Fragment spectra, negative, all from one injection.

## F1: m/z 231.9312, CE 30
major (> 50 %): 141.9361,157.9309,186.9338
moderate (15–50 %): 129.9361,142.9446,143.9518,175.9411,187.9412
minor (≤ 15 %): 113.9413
Reads as inorganic or metal-containing ion. It comes off at 394 s.

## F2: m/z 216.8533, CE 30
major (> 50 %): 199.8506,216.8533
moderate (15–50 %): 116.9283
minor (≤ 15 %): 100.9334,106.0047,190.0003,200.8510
Reads as inorganic or metal-containing ion. It comes off at 395 s.

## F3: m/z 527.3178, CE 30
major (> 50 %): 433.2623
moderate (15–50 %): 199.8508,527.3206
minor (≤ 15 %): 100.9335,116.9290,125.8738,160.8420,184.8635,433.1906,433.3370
Ranked ion formulas (unconfirmed): C26H48N4O3PS-, score 0.58. It comes off at 395 s.

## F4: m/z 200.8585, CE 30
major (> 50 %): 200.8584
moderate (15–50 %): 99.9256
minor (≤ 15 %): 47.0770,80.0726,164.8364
Reads as inorganic or metal-containing ion. It comes off at 395 s.

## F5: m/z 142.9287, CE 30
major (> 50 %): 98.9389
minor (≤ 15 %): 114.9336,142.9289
Reads as inorganic or metal-containing ion. A better scan would help confirm this. It comes off at 395 s.

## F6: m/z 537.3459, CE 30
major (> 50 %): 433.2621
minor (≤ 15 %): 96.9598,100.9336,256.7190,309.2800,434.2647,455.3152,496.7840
Ranked ion formulas (unconfirmed): C27H53O8S-, score 0.11. It comes off at 395 s.

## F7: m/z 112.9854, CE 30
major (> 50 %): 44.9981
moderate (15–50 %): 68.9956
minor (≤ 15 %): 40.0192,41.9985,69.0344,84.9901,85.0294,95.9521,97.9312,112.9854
Composition C2F3O2-; not identified further. Some main peaks are unassigned, so the spectrum may be mixed. It comes off at 396 s.

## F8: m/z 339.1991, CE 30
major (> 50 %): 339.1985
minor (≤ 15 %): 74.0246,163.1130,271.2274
Best ion formula, uncertain: C19H31O3S-. A better scan would help confirm this. It comes off at 396 s.

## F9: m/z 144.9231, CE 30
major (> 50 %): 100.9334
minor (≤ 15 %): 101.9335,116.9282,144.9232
Reads as inorganic or metal-containing ion. A better scan would help confirm this. It comes off at 396 s.

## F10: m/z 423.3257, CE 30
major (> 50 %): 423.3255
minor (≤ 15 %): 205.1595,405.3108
Likely formula C29H44O2 ([M-H]-, ion C29H43O2-). It comes off at 397 s.
Candidates for C29H44O2 [M-H]-, with the chance of each: CC(C)(C)c1cc(Cc2cc(C(C)(C)C)cc(C(C)(C)C)c2O)c(O)c(C(C)(C)C)c1 16%; CC(C)(C)CC(C)(C)c1ccc(O)c(Cc2cc(C(C)(C)CC(C)(C)C)ccc2O)c1 9%; none of these 75%
Annotated peaks: 205.1595 C14H21O-; 423.3255 C29H43O2- (precursor)

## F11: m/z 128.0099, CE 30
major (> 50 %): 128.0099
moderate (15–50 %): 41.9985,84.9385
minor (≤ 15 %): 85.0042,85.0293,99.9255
Composition C3H2N3O3-; not identified further. It comes off at 397 s.
Annotated peaks: 41.9985 CNO- (loss of C2H2N2O2); 85.0042 C2HN2O2- (loss of HNCO); 128.0099 C3H2N3O3- (precursor)

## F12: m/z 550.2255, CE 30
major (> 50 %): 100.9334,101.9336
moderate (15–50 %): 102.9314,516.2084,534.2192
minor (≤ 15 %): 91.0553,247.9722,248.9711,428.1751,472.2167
Unknown. It comes off at 397 s.

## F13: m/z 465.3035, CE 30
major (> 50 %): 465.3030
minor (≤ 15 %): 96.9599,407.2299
Likely formula C27H46O4S ([M-H]-, ion C27H45O4S-). Class: Steroids and steroid derivatives. A better scan would help confirm this. It comes off at 398 s.
Candidates for C27H46O4S [M-H]-, with the chance of each: cholesterol sulfate, CC(C)CCCC(C)C1CCC2C3CC=C4CC(OS(=O)(=O)O)CCC4(C)C3CCC12C 29%; CC(C)CCCC(C)C1CCC2C3CC=C4C(OS(=O)(=O)O)CCCC4(C)C3CCC12C 9%; CC(CCC(C)(C)C)C1CCC2C3CC=C4CC(OS(=O)(=O)O)CCC4(C)C3CCC12C 7%; CC(C)CCCC(C)C1CC2C3CC=C4CC(OS(=O)(=O)O)CCC4(C)C3CCC2(C)C1 5%; CC(C)CCCC(C)C1CCC2C3CC=C4CCCC(OS(=O)(=O)O)C4(C)C3CCC12C 4%; none of these 46%
Annotated peaks: 96.9599 HO4S-; 465.3030 C27H45O4S- (precursor)

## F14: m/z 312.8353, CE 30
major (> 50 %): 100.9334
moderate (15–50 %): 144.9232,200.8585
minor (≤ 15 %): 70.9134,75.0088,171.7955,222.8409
Reads as inorganic or metal-containing ion. It comes off at 398 s.

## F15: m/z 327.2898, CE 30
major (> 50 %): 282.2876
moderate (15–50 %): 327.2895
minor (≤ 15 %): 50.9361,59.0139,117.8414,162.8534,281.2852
Best ion formula, uncertain: C20H39O3-. Some main peaks are unassigned, so the spectrum may be mixed. It comes off at 399 s.

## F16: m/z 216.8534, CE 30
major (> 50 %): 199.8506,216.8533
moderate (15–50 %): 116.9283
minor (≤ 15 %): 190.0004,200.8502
Reads as inorganic or metal-containing ion. It comes off at 399 s.

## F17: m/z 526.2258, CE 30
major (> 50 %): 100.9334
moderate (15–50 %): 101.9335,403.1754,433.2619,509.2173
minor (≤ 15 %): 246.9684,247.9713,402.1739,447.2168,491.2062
No annotation. It comes off at 399 s.

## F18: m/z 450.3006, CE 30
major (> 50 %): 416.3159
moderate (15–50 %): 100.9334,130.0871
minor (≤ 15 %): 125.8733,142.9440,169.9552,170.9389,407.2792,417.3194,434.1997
Composition C29H40NO3-; not identified further. A better scan would help confirm this. Some main peaks are unassigned, so the spectrum may be mixed. It comes off at 399 s.

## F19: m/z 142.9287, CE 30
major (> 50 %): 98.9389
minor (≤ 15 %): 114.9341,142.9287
Reads as inorganic or metal-containing ion. A better scan would help confirm this. It comes off at 400 s.

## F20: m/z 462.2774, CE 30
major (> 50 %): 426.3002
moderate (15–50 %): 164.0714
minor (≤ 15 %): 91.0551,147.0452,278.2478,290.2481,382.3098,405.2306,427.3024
A weak lead: FA 18:2 amide of phenylalanine, C27H41NO3, [M+Cl]-. It comes off at 400 s.
Annotated peaks: 147.0452 C9H7O2-; 164.0714 C9H10NO2-; 426.3002 C27H40NO3- (loss of HCl)

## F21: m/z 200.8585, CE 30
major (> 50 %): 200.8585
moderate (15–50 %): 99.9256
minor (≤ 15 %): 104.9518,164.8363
Reads as inorganic or metal-containing ion. A better scan would help confirm this. It comes off at 400 s.

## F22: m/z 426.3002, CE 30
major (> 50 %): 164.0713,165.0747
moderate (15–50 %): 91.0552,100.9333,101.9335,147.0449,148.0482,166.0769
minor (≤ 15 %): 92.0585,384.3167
A weak lead: FA 18:2 amide of phenylalanine, C27H41NO3, [M-H]-. Some main peaks are unassigned, so the spectrum may be mixed. It comes off at 400 s.

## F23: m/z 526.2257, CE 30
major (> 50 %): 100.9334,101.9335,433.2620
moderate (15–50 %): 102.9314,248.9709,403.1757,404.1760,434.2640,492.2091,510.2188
Not annotated. It comes off at 400 s.

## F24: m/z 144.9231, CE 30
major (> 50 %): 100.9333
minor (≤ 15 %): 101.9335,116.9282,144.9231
Reads as inorganic or metal-containing ion. A better scan would help confirm this. It comes off at 400 s.

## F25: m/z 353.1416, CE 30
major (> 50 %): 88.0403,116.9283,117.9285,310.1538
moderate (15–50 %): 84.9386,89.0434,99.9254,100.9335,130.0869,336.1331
Unassigned. It comes off at 402 s.

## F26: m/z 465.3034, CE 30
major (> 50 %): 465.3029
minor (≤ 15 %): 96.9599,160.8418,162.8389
Tentatively cholesterol sulfate, CC(C)CCCC(C)C1CCC2C3CC=C4CC(OS(=O)(=O)O)CCC4(C)C3CCC12C or a related isomer (C27H46O4S, [M-H]-). Class: Steroids and steroid derivatives. It comes off at 402 s.
Candidates for C27H46O4S [M-H]-, with the chance of each: cholesterol sulfate, CC(C)CCCC(C)C1CCC2C3CC=C4CC(OS(=O)(=O)O)CCC4(C)C3CCC12C 39%; CC(CCC(C)(C)C)C1CCC2C3CC=C4CC(OS(=O)(=O)O)CCC4(C)C3CCC12C 10%; CC(C)CCCC(C)C1CCC2C3CC=C4C(OS(=O)(=O)O)CCCC4(C)C3CCC12C 7%; CC(C)CCCC(C)C1CC2C3CC=C4CC(OS(=O)(=O)O)CCC4(C)C3CCC2(C)C1 7%; CC(C)CCCC(C)C1CCC2C3CC=C4CCCC(OS(=O)(=O)O)C4(C)C3CCC12C 5%; none of these 32%
Annotated peaks: 96.9599 HO4S-; 465.3029 C27H45O4S- (precursor)

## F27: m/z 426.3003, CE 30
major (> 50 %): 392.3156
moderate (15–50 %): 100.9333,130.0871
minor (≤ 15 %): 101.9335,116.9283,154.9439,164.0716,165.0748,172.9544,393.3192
Composition C27H40NO3-; not identified further. A better scan would help confirm this. Some main peaks are unassigned, so the spectrum may be mixed. It comes off at 403 s.

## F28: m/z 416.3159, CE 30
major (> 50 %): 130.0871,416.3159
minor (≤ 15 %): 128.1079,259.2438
A weak lead: FA 20:4 amide of norleucine, C26H43NO3, [M-H]-. It comes off at 403 s.
Annotated peaks: 128.1079 C7H14NO-; 130.0871 C6H12NO2-; 416.3159 C26H42NO3- (precursor)

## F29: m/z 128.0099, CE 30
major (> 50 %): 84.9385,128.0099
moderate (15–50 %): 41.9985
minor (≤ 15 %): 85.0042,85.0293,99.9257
Composition C3H2N3O3-; not identified further. It comes off at 403 s.

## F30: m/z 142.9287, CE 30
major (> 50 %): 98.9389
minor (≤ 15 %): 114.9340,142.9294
Reads as inorganic or metal-containing ion. A better scan would help confirm this. It comes off at 404 s.

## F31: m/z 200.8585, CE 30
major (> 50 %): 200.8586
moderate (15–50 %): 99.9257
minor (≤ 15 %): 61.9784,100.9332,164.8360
Reads as inorganic or metal-containing ion. It comes off at 404 s.

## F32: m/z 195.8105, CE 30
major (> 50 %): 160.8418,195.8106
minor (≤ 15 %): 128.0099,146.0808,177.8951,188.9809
Reads as inorganic or metal-containing ion. A better scan would help confirm this. It comes off at 404 s.

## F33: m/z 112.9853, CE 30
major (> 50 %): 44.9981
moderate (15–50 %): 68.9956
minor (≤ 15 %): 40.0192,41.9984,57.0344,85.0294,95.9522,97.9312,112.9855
Composition C2F3O2-; not identified further. Some main peaks are unassigned, so the spectrum may be mixed. It comes off at 404 s.

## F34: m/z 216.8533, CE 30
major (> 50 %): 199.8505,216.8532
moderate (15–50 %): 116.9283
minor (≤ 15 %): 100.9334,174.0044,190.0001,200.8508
Reads as inorganic or metal-containing ion. It comes off at 404 s.

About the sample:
Organism: Mus musculus
Acquired on: Thermo Orbitrap Exploris 120
Strain: C57BL/6J
Treatment: saline control (gavage)
Material: ileal contents
Time: 8 weeks
Dose: 0 mg/kg
Extract: 80% methanol-water
Project: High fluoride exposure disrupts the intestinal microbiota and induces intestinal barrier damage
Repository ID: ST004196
